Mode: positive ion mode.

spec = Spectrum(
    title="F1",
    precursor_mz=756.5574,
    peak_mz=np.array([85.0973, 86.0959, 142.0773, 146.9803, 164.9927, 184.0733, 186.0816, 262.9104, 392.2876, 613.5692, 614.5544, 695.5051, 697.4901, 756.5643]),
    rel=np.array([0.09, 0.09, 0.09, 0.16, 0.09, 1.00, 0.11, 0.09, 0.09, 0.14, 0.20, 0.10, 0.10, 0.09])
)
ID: Best ion formula, uncertain: C42H79NO8P+. Likely class: Glycerophospholipids. A better scan would help confirm this. Estimated probability 0.90. Observed at 530 s.

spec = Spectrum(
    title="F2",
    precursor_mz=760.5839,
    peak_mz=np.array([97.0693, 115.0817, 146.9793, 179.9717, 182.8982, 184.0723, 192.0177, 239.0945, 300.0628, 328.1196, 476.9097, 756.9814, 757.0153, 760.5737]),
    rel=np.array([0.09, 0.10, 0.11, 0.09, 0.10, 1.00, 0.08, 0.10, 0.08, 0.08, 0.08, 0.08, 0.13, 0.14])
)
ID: Ion C42H83NO8P+, likely [M+H]+ of C42H82NO8P; structure open. Likely class: Glycerophospholipids. Estimated probability 0.85. Observed at 631 s.

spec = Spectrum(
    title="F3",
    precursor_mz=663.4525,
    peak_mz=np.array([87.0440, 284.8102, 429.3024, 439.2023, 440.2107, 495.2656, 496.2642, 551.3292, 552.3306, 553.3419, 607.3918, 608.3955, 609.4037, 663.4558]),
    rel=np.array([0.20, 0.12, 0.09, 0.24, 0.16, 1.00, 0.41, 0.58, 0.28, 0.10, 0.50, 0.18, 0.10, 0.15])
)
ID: Main product ions: 609.4037 C38H58O4P+, 607.3918 C38H56O4P+, 553.3419 C34H50O4P+, 551.3292 C34H48O4P+, 495.2656 C30H40O4P+, 439.2023 C26H32O4P+. Likely Tris(2,4-di-tert-butylphenyl)phosphate, CC(C)(C)c1ccc(OP(=O)(Oc2ccc(C(C)(C)C)cc2C(C)(C)C)Oc2ccc(C(C)(C)C)cc2C(C)(C)C)c(C(C)(C)C)c1 or a close isomer (C42H63O4P, [M+H]+). Likely class: Organic phosphoric acids and derivatives. Estimated probability 0.75. Observed at 575 s.
Chance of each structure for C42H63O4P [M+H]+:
  Tris(2,4-di-tert-butylphenyl)phosphate, CC(C)(C)c1ccc(OP(=O)(Oc2ccc(C(C)(C)C)cc2C(C)(C)C)Oc2ccc(C(C)(C)C)cc2C(C)(C)C)c(C(C)(C)C)c1 (43%)
  tris(2,6-ditert-butylphenyl) phosphate, CC(C)(C)c1cccc(C(C)(C)C)c1OP(=O)(Oc1c(C(C)(C)C)cccc1C(C)(C)C)Oc1c(C(C)(C)C)cccc1C(C)(C)C (5%)
  other (52%)

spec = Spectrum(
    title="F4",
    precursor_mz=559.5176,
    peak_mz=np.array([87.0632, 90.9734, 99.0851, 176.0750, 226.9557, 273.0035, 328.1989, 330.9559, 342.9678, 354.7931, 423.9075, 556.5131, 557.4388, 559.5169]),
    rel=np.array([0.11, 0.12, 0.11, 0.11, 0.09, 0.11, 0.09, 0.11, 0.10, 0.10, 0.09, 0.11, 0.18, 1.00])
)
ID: Best ion formula, uncertain: C34H68N2NaO2+. This ion alone may not settle the call. Observed at 635 s.

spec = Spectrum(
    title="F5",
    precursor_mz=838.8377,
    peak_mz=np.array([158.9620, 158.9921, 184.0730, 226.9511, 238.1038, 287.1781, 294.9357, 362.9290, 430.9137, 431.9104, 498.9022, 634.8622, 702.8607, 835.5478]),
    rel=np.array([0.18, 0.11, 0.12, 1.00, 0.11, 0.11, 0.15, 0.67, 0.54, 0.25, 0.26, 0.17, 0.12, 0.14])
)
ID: Reads as salt cluster ion (C12H8O20F6Na11+). A better scan would help confirm this. Estimated probability 0.91. Observed at 794 s.

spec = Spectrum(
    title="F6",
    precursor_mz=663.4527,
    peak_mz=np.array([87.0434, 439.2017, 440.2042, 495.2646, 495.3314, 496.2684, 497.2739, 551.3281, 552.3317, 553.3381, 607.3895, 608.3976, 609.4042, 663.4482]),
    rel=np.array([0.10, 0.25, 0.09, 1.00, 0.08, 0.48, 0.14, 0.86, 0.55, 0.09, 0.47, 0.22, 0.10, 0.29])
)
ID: [M+H]+ of C42H63O4P, probably Tris(2,4-di-tert-butylphenyl)phosphate, CC(C)(C)c1ccc(OP(=O)(Oc2ccc(C(C)(C)C)cc2C(C)(C)C)Oc2ccc(C(C)(C)C)cc2C(C)(C)C)c(C(C)(C)C)c1. Likely class: Organic phosphoric acids and derivatives. Estimated probability 0.80. Observed at 585 s.
Chance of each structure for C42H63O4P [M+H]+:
  Tris(2,4-di-tert-butylphenyl)phosphate, CC(C)(C)c1ccc(OP(=O)(Oc2ccc(C(C)(C)C)cc2C(C)(C)C)Oc2ccc(C(C)(C)C)cc2C(C)(C)C)c(C(C)(C)C)c1 (80%)
  other (20%)

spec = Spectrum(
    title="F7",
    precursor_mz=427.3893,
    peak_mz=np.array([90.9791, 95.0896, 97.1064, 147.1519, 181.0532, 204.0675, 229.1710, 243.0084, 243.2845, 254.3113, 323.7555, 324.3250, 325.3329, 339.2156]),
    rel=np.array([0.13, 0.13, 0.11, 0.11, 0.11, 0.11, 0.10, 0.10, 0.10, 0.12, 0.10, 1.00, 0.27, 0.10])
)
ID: Ion C25H51N2O3+, likely [M+H]+ of C25H50N2O3; structure open. Estimated probability 0.84. Observed at 452 s.
Chance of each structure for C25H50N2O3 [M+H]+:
  carboxymethyl-dimethyl-[3-(octadecanoylamino)propyl]azanium, CCCCCCCCCCCCCCCCCC(=O)NCCC[N+](C)(C)CC(=O)[O-] (38%)
  CC(C)CCCCCCCCCCCCCCC(=O)NCCC[N+](C)(C)CC(=O)[O-] (8%)
  other (54%)

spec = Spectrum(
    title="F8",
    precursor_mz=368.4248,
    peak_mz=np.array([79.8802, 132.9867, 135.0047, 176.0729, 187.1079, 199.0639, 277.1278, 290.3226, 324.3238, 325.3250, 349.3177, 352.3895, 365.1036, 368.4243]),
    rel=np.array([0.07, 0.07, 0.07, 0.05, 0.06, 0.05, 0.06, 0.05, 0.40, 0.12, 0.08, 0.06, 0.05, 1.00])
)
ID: Best ion formula, uncertain: C25H54N+. A better scan would help confirm this. Observed at 743 s.

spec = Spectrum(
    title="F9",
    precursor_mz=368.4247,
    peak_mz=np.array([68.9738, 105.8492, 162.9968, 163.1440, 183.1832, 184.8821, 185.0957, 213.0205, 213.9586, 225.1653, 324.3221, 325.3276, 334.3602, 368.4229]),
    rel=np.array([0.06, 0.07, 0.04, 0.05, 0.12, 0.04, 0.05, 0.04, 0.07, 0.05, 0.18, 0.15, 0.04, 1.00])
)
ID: Best ion formula, uncertain: C25H54N+. A better scan would help confirm this. Observed at 680 s.

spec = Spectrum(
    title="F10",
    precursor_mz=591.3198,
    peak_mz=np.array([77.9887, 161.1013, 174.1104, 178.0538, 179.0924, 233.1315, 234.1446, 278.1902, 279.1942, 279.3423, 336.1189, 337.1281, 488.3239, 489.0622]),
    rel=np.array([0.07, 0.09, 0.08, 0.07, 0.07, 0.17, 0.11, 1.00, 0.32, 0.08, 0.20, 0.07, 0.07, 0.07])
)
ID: Unassigned. Observed at 364 s.

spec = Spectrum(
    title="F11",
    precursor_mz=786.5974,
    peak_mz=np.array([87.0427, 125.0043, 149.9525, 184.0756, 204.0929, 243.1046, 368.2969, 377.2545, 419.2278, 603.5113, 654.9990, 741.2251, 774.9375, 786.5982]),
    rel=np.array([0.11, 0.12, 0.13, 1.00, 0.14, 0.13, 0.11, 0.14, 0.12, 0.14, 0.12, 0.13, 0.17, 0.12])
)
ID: Best ion formula, uncertain: C44H85NO8P+. Observed at 464 s.

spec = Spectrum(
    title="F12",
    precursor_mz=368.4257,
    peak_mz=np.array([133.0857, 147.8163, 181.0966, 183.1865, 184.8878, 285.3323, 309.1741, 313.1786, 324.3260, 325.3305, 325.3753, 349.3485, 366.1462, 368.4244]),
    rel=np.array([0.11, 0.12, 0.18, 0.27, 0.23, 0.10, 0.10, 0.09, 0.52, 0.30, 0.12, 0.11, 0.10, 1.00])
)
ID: Best ion formula, uncertain: C25H54N+. A better scan would help confirm this. Much of the strong signal is not assigned to this ion. Observed at 648 s.

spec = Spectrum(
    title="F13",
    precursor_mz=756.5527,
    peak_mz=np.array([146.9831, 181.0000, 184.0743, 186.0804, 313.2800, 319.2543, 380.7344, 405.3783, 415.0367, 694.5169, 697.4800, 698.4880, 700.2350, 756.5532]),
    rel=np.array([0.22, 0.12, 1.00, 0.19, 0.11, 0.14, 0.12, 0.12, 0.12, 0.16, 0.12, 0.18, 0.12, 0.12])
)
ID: Fragment formulas: 697.4800 C39H70O8P+, 694.5169 C40H73NO6P+. The ion is C42H79NO8P+. Observed at 529 s.

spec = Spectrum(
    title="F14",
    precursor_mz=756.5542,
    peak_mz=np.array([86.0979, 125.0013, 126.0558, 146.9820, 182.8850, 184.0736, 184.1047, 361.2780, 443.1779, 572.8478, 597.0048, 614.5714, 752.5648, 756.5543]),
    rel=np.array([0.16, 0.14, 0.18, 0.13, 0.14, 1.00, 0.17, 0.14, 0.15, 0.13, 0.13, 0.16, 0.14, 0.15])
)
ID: Main product ions: 614.5714 C37H76NO5+, 184.0736 C5H15NO4P+, 126.0558 C6H8NO2+. Ion C42H79NO8P+, likely [M+H]+ of C42H78NO8P; structure open. Observed at 505 s.

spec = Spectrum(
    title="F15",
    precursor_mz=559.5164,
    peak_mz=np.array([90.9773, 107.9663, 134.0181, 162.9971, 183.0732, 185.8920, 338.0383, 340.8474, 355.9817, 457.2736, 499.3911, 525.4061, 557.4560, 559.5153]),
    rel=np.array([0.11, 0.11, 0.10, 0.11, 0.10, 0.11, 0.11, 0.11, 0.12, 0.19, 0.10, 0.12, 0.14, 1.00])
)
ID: Best ion formula, uncertain: C34H68N2NaO2+. This ion alone may not settle the call. Observed at 637 s.

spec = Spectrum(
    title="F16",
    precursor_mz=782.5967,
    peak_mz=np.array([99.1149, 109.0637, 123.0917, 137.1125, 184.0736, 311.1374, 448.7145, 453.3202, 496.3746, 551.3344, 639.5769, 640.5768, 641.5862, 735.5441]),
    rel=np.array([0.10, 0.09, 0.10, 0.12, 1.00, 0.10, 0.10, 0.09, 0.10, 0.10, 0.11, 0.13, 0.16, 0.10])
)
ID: Not annotated. Observed at 577 s.

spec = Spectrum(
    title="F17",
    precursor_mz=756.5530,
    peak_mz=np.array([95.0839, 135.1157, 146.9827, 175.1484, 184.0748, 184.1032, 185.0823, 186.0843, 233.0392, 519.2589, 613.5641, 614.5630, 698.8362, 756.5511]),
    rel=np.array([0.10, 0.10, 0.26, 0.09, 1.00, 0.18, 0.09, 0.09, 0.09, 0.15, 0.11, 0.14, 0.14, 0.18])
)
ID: Fragments: 184.0748 C12H10NO+, 175.1484 C13H19+. Ion C42H79NO8P+, likely [M+H]+ of C42H78NO8P; structure open. Likely class: Glycerophospholipids. Estimated probability 0.84. Observed at 522 s.

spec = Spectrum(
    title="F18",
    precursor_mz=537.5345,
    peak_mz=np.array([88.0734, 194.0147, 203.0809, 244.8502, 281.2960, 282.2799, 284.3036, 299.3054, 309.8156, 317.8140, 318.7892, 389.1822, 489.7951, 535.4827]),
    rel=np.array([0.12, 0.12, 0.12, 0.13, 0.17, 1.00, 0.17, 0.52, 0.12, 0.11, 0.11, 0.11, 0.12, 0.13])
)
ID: Fragments: 299.3054 C18H39N2O+, 282.2799 C18H36NO+, 281.2960 C18H37N2+. Ion C34H69N2O2+, likely [M+H]+ of C34H68N2O2; structure open. Much of the strong signal is not assigned to this ion. Observed at 637 s.

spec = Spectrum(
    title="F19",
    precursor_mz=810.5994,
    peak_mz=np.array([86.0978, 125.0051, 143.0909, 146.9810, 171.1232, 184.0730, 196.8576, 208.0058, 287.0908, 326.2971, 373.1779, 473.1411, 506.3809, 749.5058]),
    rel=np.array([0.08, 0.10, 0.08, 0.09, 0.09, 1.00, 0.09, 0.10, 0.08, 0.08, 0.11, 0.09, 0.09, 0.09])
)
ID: Fragment formulas: 373.1779 C18H30O6P+, 184.0730 C5H15NO4P+. Probably PC 38:4, C46H84NO8P, as [M+H]+. Estimated probability 0.80. Observed at 503 s.

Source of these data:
Acquired on: maXis
Study design: Untargeted metabolomics of duodenum tissue from germ-free and specific-pathogen-free mice to see how the gut microbiota shapes the small-intestine metabolome, including bile acids. Several animals per group, with QC mixes and blanks.
Method: C18 reverse phase, ESI positive, maXis impact HD
Run type: pooled QC
Dataset: GF vs. SPF Mouse Duodenum
